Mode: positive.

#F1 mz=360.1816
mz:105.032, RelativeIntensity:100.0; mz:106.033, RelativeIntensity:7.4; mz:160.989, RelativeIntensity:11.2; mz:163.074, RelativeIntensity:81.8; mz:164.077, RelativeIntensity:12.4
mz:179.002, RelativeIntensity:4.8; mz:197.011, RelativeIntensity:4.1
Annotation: Tentatively Di(propylene glycol) dibenzoate, CC(COCC(C)OC(=O)c1ccccc1)OC(=O)c1ccccc1 (C20H22O5, [M+NH4]+). Elutes at 6.8 min.
Possible structures for C20H22O5 [M+NH4]+ (probability): 62% Di(propylene glycol) dibenzoate, CC(COCC(C)OC(=O)c1ccccc1)OC(=O)c1ccccc1; 14% 2-(2-benzoyloxypropoxy)propyl benzoate, CC(COC(=O)c1ccccc1)OCC(C)OC(=O)c1ccccc1; 6% 2-(1-benzoyloxypropan-2-yloxy)propyl benzoate, CC(COC(=O)c1ccccc1)OC(C)COC(=O)c1ccccc1; 4% 3-(3-benzoyloxypropoxy)propyl benzoate, O=C(OCCCOCCCOC(=O)c1ccccc1)c1ccccc1; 14% none of these
Fragment ions: 105.032 C7H5O+; 163.074 C10H11O2+ (loss of C10H15NO3)

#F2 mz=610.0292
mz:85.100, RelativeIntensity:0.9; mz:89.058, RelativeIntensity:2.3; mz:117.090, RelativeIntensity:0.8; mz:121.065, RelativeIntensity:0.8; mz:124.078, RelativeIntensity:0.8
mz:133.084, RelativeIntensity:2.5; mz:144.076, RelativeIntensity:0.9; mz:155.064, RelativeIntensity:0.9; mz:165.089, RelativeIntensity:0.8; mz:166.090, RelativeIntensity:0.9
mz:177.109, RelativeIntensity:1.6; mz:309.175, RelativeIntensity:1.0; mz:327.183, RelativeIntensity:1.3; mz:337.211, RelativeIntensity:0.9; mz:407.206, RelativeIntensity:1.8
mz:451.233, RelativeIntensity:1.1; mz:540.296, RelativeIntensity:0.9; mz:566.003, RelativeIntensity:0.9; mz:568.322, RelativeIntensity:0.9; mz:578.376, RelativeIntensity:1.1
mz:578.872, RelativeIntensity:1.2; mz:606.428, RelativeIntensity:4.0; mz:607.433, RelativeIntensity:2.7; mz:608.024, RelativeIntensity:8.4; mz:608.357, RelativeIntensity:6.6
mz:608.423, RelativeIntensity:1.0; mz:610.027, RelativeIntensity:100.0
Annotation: By mass alone: 89.058 C4H9O2+, 85.100 C6H13+. Often a marker: 89.058 (polyethylene glycol unit); isomers are possible. Elutes at 6.9 min.

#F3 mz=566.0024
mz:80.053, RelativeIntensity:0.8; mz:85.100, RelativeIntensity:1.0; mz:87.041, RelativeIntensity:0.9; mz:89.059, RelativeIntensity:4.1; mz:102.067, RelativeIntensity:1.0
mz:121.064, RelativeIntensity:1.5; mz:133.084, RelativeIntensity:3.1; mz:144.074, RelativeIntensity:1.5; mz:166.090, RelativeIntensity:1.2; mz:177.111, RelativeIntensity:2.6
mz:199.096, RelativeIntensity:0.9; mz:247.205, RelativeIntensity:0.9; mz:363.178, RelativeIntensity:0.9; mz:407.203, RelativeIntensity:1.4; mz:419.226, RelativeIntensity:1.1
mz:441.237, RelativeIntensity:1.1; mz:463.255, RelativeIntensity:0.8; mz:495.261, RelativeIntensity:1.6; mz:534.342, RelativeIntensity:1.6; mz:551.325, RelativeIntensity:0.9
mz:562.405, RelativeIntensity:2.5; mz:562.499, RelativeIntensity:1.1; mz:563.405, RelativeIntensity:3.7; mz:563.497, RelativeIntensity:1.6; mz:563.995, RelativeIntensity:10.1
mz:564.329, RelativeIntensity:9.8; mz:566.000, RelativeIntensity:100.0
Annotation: By mass alone: 144.074 C5H10N3O2+, 89.059 C4H9O2+, 85.100 C6H13+. Often a marker: 89.059 (polyethylene glycol unit); isomers are possible. Elutes at 6.9 min.

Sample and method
Species: Homo sapiens
Mass spectrometer: maXis
Sample metadata: clinical group: pregnant; material: vaginal swab; method: C18 RP-UHPLC, positive, Bruker maXis Impact; treatment: before probiotic supplement
Study: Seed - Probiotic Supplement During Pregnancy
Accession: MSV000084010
